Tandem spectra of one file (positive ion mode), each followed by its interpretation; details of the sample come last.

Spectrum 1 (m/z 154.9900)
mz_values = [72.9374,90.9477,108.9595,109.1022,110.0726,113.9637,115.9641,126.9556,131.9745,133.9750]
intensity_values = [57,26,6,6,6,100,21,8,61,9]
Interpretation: Likely inorganic or metal-containing ion. Observed at 3.4 min.

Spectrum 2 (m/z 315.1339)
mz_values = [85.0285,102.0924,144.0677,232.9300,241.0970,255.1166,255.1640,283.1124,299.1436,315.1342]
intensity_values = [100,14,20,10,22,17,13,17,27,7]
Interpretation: Composition C17H19N2O4+; not identified further. This scan alone may not settle the call. Observed at 3.4 min.
Structure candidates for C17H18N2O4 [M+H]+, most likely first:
- C=CC1=C(C)C(=O)NC1=Cc1[nH]c(C=O)c(CCC(=O)O)c1C: 10%
- C=CC1=C(C)C(=Cc2[nH]c(C=O)c(CCC(=O)O)c2C)NC1=O: 9%
- not listed: 81%
Assigned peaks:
- 85.0285: C4H5O2+
- 144.0677: C9H8N2+•
- 241.0970: C14H13N2O2+ (loss of C3H6O2)
- 315.1342: C17H19N2O4+ (precursor)

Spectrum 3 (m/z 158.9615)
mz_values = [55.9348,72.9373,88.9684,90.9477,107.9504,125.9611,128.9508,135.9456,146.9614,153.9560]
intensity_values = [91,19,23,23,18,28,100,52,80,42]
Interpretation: Likely inorganic or metal-containing ion. Observed at 3.4 min.

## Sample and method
Source: Homo sapiens
Mass spectrometer: Q Exactive
Preparation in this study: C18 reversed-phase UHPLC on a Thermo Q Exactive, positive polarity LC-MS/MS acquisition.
Material: blood plasma
Method: C18 RP-UHPLC, positive mode, Q Exactive
Title: ONR HumanStudy
